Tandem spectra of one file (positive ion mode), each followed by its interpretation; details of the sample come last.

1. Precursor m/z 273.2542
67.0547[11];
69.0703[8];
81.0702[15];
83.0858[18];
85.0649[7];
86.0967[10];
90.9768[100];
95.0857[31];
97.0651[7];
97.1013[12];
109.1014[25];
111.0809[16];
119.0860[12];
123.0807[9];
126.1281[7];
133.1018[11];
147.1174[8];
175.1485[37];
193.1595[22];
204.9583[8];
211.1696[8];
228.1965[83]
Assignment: Neutral losses: C2H7N to 228.1965. Fragments with one fitting formula: 126.1281 C8H16N+, 109.1014 C8H13+, 97.1013 C7H13+, 95.0857 C7H11+, 86.0967 C5H12N+, 85.0649 C5H9O+, 83.0858 C6H11+, 81.0702 C6H9+, 69.0703 C5H9+, 67.0547 C5H7+. No confident formula. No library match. RT 4.1 min.

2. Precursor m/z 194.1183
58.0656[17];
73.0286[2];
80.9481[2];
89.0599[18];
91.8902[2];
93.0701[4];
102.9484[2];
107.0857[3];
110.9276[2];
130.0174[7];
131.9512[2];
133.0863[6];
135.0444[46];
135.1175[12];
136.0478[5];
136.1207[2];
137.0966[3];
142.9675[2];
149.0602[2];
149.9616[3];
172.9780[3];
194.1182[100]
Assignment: Ion formula probably C11H16NO2+. Confidence 0.80. RT 4.3 min.
Ranked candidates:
- (3-carboxyphenyl)methyl-trimethylazanium, C[N+](C)(C)Cc1cccc(C(=O)O)c1 as [M]+ (0.30)
- (4-carboxyphenyl)methyl-trimethylazanium, C[N+](C)(C)Cc1ccc(C(=O)O)cc1 as [M]+ (0.17)
- 1,3-Benzodioxolylbutanamine, CCC(N)Cc1ccc2c(c1)OCO2 as [M+H]+ (0.07)
- something else (0.46)
Annotated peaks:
- 58.0656 C3H8N+
- 73.0286 C3H5O2+
- 93.0701 C7H9+
- 107.0857 C8H11+
- 135.0444 C8H7O2+
- 135.1175 C10H15+
- 137.0966 C9H13O+
- 194.1182 precursor

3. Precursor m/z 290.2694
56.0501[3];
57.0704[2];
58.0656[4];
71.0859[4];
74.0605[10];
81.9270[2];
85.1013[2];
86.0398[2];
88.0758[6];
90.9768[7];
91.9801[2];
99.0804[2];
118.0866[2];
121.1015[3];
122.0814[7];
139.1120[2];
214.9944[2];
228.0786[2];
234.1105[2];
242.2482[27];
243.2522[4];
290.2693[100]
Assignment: C16H36NO3+; most likely C16H35NO3 as [M+H]+. No structure assigned. Likely class: Organonitrogen compounds. Confidence 0.87. RT 4.4 min.
Ranked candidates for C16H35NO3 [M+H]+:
- N,N-bis(2-hydroxyethyl)dodecan-1-amine oxide, CCCCCCCCCCCC[N+]([O-])(CCO)CCO (0.49)
- something else (0.51)
Annotated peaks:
- 56.0501 C3H6N+
- 57.0704 C4H9+
- 58.0656 C3H8N+
- 71.0859 C5H11+
- 74.0605 C3H8NO+
- 85.1013 C6H13+
- 88.0758 C4H10NO+
- 99.0804 C6H11O+
- 118.0866 C5H12NO2+
- 121.1015 C9H13+
- 122.0814 C4H12NO3+
- 139.1120 C9H15O+
- 242.2482 C15H32NO+
- 290.2693 precursor

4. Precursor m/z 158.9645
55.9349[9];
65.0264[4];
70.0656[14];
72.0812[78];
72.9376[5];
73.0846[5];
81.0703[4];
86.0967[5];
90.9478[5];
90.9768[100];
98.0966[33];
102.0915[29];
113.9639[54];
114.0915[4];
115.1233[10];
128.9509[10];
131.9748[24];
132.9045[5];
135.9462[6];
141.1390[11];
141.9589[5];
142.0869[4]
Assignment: Likely inorganic or metal-containing ion. A better scan would help confirm this. Confidence 0.78. RT 4.4 min.

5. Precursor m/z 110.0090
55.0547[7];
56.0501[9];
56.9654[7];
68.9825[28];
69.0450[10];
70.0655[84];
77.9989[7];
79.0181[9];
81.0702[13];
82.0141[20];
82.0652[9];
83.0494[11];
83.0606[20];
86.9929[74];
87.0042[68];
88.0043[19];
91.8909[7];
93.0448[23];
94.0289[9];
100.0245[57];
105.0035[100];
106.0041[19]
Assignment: Reads as magnesium adduct ion (MgC3H4NO2+). Confidence 0.78. RT 3.9 min.

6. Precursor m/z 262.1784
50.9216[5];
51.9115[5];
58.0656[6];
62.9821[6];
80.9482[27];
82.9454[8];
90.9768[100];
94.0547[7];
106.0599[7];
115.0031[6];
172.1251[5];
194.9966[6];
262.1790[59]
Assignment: Likely inorganic or metal-containing ion. A better scan would help confirm this. Confidence 0.78. RT 4.3 min.

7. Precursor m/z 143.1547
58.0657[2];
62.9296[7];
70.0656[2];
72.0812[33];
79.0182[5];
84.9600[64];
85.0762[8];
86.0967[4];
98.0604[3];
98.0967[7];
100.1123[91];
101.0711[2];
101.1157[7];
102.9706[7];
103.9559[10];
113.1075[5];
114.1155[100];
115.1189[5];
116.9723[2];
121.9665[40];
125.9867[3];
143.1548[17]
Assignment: C8H19N2+; most likely C8H18N2 as [M+H]+. No structure assigned. Confidence 0.74. RT 4.2 min.
Annotated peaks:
- 72.0812 C4H10N+
- 85.0762 C4H9N2+
- 86.0967 C5H12N+
- 98.0967 C6H12N+
- 100.1123 C6H14N+
- 113.1075 C6H13N2+
- 143.1548 precursor

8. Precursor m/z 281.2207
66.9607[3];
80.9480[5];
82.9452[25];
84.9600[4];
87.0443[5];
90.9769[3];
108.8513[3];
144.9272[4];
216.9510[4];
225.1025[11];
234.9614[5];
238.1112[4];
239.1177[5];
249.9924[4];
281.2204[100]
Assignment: Ion formula C14H30N2NaO2+; adduct and structure open. This ion alone may not settle the call. RT 4.4 min.

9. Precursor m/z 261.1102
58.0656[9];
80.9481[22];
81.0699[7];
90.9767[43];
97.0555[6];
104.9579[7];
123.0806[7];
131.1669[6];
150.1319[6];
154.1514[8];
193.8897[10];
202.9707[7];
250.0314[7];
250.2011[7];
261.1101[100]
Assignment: Ion formula C13H18NaO4+; adduct and structure open. This ion alone may not settle the call. RT 3.9 min.

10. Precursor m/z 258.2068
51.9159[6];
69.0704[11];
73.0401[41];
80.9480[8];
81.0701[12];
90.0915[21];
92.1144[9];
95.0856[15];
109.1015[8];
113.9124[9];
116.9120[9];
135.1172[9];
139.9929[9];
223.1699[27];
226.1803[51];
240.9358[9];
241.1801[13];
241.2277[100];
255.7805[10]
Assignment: Ion formula C14H28NO3+; adduct and structure open. Confidence 0.99. RT 4.5 min.
Annotated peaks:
- 69.0704 C5H9+
- 81.0701 C6H9+
- 90.0915 C4H12NO+
- 95.0856 C7H11+
- 109.1015 C8H13+
- 135.1172 C10H15+
- 223.1699 C14H23O2+
- 226.1803 C13H24NO2+
- 241.1801 C14H25O3+

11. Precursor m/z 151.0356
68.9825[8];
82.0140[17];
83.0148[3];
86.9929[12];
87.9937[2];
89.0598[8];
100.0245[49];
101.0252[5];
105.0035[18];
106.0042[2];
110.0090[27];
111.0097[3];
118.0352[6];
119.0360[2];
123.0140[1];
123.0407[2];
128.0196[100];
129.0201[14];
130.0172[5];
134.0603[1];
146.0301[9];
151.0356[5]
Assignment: Reads as magnesium adduct ion (MgC5H7N2O2+). Confidence 0.79. RT 4.3 min.

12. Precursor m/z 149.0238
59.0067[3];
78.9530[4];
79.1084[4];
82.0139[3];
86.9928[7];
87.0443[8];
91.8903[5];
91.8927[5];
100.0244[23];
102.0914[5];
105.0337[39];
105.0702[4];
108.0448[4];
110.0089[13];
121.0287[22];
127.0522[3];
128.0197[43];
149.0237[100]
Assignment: Ion formula C8H5O3+; adduct and structure open. A better scan would help confirm this. RT 4.4 min.

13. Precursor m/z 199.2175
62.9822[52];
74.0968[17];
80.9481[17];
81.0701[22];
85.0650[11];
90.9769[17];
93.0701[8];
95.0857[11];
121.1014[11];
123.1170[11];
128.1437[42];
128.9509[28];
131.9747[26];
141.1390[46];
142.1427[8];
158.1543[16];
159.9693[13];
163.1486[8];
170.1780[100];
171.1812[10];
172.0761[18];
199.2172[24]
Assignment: Fragments with one fitting formula: 141.1390 C8H17N2+, 128.1437 C8H18N+, 74.0968 C4H12N+. No confident formula. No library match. RT 4.3 min.

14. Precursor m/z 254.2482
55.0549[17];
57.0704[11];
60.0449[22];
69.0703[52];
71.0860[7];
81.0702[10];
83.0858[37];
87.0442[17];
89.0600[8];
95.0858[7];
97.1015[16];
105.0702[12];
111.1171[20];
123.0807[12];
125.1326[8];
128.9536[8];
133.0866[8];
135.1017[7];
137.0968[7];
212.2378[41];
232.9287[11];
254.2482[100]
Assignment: C16H32NO+; most likely C16H31NO as [M+H]+. No structure assigned. Confidence 0.85. RT 4.5 min.
Ranked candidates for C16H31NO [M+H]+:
- N-[(E)-tetradec-2-enyl]acetamide, CCCCCCCCCCCC=CCNC(C)=O (0.22)
- something else (0.78)
Annotated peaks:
- 55.0549 C4H7+
- 57.0704 C4H9+
- 60.0449 C2H6NO+
- 69.0703 C5H9+
- 71.0860 C5H11+
- 81.0702 C6H9+
- 83.0858 C6H11+
- 95.0858 C7H11+
- 97.1015 C7H13+
- 105.0702 C8H9+
- 111.1171 C8H15+
- 123.0807 C8H11O+
- 125.1326 C9H17+
- 137.0968 C9H13O+
- 212.2378 C14H30N+
- 254.2482 precursor

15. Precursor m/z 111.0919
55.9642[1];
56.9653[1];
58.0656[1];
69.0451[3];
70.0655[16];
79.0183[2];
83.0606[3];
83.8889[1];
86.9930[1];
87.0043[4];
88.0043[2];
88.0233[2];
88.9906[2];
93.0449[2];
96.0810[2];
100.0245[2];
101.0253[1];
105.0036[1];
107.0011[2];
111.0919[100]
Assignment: Ion formula C6H11N2+; adduct and structure open. A better scan would help confirm this. Confidence 0.98. RT 4.4 min.
Annotated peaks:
- 58.0656 C3H8N+
- 69.0451 C3H5N2+
- 70.0655 C4H8N+
- 83.0606 C4H7N2+
- 111.0919 precursor

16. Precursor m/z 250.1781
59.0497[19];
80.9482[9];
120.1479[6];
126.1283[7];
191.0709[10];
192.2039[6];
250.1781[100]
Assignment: Ion formula C13H25NNaO2+; adduct and structure open. This ion alone may not settle the call. RT 4.0 min.

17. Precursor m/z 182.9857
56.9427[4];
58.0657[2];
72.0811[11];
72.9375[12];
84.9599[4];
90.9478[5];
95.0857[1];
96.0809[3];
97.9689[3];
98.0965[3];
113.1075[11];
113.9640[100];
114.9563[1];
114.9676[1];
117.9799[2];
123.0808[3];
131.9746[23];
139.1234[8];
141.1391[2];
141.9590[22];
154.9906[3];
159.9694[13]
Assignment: Likely inorganic or metal-containing ion. Confidence 0.80. RT 4.5 min.

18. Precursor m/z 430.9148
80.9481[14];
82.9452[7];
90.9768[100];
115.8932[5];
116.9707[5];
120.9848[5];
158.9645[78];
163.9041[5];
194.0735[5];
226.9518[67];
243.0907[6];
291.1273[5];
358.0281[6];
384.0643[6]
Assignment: Reads as salt cluster ion (C6H6O12Na7+). Confidence 0.84. RT 4.2 min.

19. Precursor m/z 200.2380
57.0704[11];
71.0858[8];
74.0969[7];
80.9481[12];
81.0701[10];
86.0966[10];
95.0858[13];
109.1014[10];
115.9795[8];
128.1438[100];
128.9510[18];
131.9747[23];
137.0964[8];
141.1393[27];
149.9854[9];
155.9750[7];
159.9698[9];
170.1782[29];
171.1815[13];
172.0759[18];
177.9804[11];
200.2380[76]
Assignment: Ion formula probably C13H30N+. RT 4.4 min.

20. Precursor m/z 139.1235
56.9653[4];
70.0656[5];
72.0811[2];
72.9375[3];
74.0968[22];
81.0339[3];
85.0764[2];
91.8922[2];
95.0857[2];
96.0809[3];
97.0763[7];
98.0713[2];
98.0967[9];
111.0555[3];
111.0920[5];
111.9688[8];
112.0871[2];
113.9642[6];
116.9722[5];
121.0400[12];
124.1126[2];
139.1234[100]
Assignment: Ion formula probably C8H15N2+. A better scan would help confirm this. Confidence 0.71. RT 4.2 min.
Annotated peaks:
- 70.0656 C4H8N+
- 72.0811 C4H10N+
- 74.0968 C4H12N+
- 85.0764 C4H9N2+
- 95.0857 C7H11+
- 96.0809 C6H10N+
- 97.0763 C5H9N2+
- 98.0967 C6H12N+
- 111.0920 C6H11N2+
- 139.1234 precursor

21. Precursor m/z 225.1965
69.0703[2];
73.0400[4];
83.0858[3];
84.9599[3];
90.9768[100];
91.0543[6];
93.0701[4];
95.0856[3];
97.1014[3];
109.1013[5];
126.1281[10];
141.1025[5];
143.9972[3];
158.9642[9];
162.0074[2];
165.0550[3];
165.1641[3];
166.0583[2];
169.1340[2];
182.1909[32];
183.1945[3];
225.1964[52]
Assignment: Ion formula C13H25N2O+; adduct and structure open. A better scan would help confirm this. Much of the strong signal is not assigned to this ion. RT 4.5 min.

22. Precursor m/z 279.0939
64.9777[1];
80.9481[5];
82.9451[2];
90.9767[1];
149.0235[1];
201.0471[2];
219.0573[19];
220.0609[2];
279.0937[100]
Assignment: Ion formula probably C18H16OP+. A better scan would help confirm this. RT 4.2 min.

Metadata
Species: Homo sapiens
Instrument: Q Exactive
Material: serum
Study: U19 T1000 Serum Untargeted Metabolomics
